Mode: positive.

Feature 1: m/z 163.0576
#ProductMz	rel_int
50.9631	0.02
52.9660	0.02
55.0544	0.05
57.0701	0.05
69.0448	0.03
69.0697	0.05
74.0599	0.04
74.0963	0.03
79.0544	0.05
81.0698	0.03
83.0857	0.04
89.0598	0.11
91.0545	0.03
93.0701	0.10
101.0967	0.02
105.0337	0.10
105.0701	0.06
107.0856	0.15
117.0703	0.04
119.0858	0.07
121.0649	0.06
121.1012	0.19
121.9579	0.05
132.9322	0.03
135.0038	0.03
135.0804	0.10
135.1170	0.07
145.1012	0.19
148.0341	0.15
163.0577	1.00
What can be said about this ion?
Ion formula C10H11S+; adduct and structure open. Possibly formed in the source. RT 5.8 min.

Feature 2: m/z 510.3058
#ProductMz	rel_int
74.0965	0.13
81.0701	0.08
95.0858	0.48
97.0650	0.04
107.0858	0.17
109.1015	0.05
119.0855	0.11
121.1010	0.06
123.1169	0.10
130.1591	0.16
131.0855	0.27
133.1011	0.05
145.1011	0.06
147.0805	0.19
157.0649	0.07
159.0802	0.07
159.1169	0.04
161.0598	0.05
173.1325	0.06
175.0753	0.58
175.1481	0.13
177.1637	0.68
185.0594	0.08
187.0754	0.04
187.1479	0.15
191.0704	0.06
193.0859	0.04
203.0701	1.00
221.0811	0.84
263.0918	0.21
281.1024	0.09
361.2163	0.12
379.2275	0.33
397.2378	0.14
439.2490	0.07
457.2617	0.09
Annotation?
Tentative composition C27H44NO8+. (p = 0.56). RT 5.8 min.
Peak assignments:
- 439.2490 = C27H35O5+
- 397.2378 = C25H33O4+
- 379.2275 = C25H31O3+
- 361.2163 = C25H29O2+
- 281.1024 = C14H17O6+
- 263.0918 = C14H15O5+
- 221.0811 = C12H13O4+
- 203.0701 = C12H11O3+
- 191.0704 = C11H11O3+
- 187.1479 = C14H19+
- 187.0754 = C12H11O2+
- 185.0594 = C12H9O2+
- 177.1637 = C13H21+
- 175.1481 = C13H19+
- 175.0753 = C11H11O2+
- 173.1325 = C13H17+
- 161.0598 = C10H9O2+
- 159.1169 = C12H15+
- 159.0802 = C11H11O+
- 157.0649 = C11H9O+
- 147.0805 = C10H11O+
- 145.1011 = C11H13+
- 133.1011 = C10H13+
- 131.0855 = C10H11+
- 123.1169 = C9H15+
- 121.1010 = C9H13+
- 119.0855 = C9H11+
- 109.1015 = C8H13+
- 107.0858 = C8H11+
- 97.0650 = C6H9O+
- 95.0858 = C7H11+
- 81.0701 = C6H9+

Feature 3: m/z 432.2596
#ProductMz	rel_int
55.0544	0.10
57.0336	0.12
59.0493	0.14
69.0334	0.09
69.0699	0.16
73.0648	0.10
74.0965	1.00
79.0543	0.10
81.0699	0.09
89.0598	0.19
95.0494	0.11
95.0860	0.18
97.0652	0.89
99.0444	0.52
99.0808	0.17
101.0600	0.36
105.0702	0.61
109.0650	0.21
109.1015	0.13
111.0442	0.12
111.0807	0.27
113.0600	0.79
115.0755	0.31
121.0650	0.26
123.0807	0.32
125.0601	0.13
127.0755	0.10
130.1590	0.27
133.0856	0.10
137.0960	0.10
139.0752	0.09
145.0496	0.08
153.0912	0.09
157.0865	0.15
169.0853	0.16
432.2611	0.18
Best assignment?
Tentative composition C21H38NO8+. (p = 0.80). RT 5.9 min.
Peak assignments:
- 432.2611 = C21H38NO8+ precursor
- 169.0853 = C9H13O3+
- 157.0865 = C8H13O3+
- 153.0912 = C9H13O2+
- 145.0496 = C6H9O4+
- 139.0752 = C8H11O2+
- 137.0960 = C9H13O+
- 133.0856 = C6H13O3+
- 127.0755 = C7H11O2+
- 125.0601 = C7H9O2+
- 123.0807 = C8H11O+
- 121.0650 = C8H9O+
- 115.0755 = C6H11O2+
- 113.0600 = C6H9O2+
- 111.0807 = C7H11O+
- 111.0442 = C6H7O2+
- 109.1015 = C8H13+
- 109.0650 = C7H9O+
- 105.0702 = C8H9+
- 101.0600 = C5H9O2+
- 99.0808 = C6H11O+
- 99.0444 = C5H7O2+
- 97.0652 = C6H9O+
- 95.0860 = C7H11+
- 95.0494 = C6H7O+
- 89.0598 = C4H9O2+
- 81.0699 = C6H9+
- 79.0543 = C6H7+
- 73.0648 = C4H9O+
- 69.0699 = C5H9+
- 69.0334 = C4H5O+
- 59.0493 = C3H7O+
- 57.0336 = C3H5O+
- 55.0544 = C4H7+

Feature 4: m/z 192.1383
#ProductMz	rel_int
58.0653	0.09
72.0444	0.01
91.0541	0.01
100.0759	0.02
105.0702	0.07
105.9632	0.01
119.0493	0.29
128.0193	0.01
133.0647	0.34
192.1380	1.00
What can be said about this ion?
Likely DEET, CCN(CC)C(=O)c1cccc(C)c1 (C12H17NO, [M+H]+). (p = 0.84). RT 5.9 min.
Peak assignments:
- 192.1380 = C12H18NO+ precursor
- 133.0647 = C9H9O+
- 119.0493 = C8H7O+ (piece *C(=O)c1cccc(C)c1)
- 105.0702 = C8H9+
- 100.0759 = C5H10NO+ (piece *C(=O)N(CC)CC)
- 58.0653 = C3H8N+
Candidates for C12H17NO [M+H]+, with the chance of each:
- DEET, CCN(CC)C(=O)c1cccc(C)c1 0.84
- N,N-diethyl-4-methylbenzamide, CCN(CC)C(=O)c1ccc(C)cc1 0.03
- none of these 0.13

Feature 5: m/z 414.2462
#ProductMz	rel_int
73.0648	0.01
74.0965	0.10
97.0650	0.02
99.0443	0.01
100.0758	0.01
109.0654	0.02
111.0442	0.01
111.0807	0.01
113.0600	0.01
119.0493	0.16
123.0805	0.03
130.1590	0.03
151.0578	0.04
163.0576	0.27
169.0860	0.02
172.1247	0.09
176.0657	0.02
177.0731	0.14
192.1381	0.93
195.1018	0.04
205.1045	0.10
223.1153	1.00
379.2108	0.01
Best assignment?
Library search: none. Formula candidates: C25H36NO2S+ 0.23. Small ions: 74.0965 C4H12N+. RT 5.8 min.

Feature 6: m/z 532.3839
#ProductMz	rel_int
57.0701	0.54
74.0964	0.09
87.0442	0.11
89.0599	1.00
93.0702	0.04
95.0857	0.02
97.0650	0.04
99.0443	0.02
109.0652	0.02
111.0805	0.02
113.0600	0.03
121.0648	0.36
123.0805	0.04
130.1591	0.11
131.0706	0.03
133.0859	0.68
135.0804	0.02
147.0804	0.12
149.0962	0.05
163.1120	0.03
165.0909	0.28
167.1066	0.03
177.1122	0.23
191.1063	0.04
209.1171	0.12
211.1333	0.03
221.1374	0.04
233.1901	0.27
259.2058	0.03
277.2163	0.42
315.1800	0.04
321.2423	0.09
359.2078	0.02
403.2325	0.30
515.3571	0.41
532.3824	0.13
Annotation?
Likely CC(C)(C)CC(C)(C)c1ccc(OCCOCCOCCOCCOCCOCCOCCO)cc1 (C28H50O8, [M+NH4]+). Likely class: Benzene and substituted derivatives. (p = 0.76). RT 5.8 min.
Peak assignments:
- 532.3824 = C28H54NO8+ precursor
- 515.3571 = C28H51O8+
- 403.2325 = C20H35O8+ (piece *c1ccc(OCCOCCOCCOCCOCCOCCOCCO)cc1)
- 277.2163 = C18H29O2+ (piece *CCOCCOc1ccc(C(C)(C)CC(C)(C)C)cc1)
- 233.1901 = C16H25O+ (piece *CCOc1ccc(C(C)(C)CC(C)(C)C)cc1)
- 209.1171 = C12H17O3+
- 165.0909 = C10H13O2+
- 149.0962 = C10H13O+
- 147.0804 = C10H11O+
- 121.0648 = C8H9O+
- 93.0702 = C7H9+
- 87.0442 = C4H7O2+
- 57.0701 = C4H9+ (piece *C(C)(C)C)
Candidates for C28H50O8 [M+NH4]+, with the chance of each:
- CC(C)(C)CC(C)(C)c1ccc(OCCOCCOCCOCCOCCOCCOCCO)cc1 0.76
- none of these 0.24

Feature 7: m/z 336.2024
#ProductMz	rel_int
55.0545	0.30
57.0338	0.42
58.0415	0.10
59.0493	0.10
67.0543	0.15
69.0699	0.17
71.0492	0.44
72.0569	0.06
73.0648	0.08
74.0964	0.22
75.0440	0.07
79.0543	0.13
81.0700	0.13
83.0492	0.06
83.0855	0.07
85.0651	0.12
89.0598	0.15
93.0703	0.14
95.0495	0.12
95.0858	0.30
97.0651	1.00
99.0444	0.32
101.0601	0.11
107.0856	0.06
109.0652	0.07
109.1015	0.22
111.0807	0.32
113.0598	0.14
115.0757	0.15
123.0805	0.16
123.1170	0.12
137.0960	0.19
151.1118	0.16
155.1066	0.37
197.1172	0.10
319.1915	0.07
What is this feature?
Tentative composition C15H30NO7+. (p = 0.84). RT 5.9 min.
Peak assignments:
- 155.1066 = C9H15O2+
- 151.1118 = C10H15O+
- 137.0960 = C9H13O+
- 123.1170 = C9H15+
- 123.0805 = C8H11O+
- 115.0757 = C6H11O2+
- 113.0598 = C6H9O2+
- 111.0807 = C7H11O+
- 109.1015 = C8H13+
- 109.0652 = C7H9O+
- 107.0856 = C8H11+
- 101.0601 = C5H9O2+
- 99.0444 = C5H7O2+
- 97.0651 = C6H9O+
- 95.0858 = C7H11+
- 95.0495 = C6H7O+
- 93.0703 = C7H9+
- 89.0598 = C4H9O2+
- 85.0651 = C5H9O+
- 83.0855 = C6H11+
- 83.0492 = C5H7O+
- 81.0700 = C6H9+
- 79.0543 = C6H7+
- 75.0440 = C3H7O2+
- 73.0648 = C4H9O+
- 71.0492 = C4H7O+
- 69.0699 = C5H9+
- 67.0543 = C5H7+
- 59.0493 = C3H7O+
- 57.0338 = C3H5O+
- 55.0545 = C4H7+

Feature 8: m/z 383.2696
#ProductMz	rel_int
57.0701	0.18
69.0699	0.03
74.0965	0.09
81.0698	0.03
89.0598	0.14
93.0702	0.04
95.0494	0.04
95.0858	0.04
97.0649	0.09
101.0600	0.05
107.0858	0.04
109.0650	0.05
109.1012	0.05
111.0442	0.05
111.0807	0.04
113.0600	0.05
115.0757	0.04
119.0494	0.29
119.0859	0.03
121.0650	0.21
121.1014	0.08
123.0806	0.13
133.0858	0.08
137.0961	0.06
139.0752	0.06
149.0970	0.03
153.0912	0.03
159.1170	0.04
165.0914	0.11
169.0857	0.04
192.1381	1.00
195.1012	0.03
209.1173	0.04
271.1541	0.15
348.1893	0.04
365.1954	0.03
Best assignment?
Tentative composition C24H35N2O2+. (p = 0.78). RT 5.8 min.
Peak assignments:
- 192.1381 = C12H18NO+
- 165.0914 = C10H13O2+
- 159.1170 = C12H15+
- 139.0752 = C8H11O2+
- 137.0961 = C9H13O+
- 123.0806 = C8H11O+
- 121.1014 = C9H13+
- 121.0650 = C8H9O+
- 119.0494 = C8H7O+
- 113.0600 = C6H9O2+
- 111.0807 = C7H11O+
- 111.0442 = C6H7O2+
- 109.1012 = C8H13+
- 109.0650 = C7H9O+
- 101.0600 = C5H9O2+
- 97.0649 = C6H9O+
- 95.0858 = C7H11+
- 93.0702 = C7H9+
- 74.0965 = C4H12N+
- 57.0701 = C4H9+

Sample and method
Study organism: Cyanobacteria
Instrument: Q Exactive
Study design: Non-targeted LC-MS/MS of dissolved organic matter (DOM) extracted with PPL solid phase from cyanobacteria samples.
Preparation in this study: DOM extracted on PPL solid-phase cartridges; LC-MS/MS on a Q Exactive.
Material: dissolved organic matter PPL extract
Extract: PPL solid phase extraction
Data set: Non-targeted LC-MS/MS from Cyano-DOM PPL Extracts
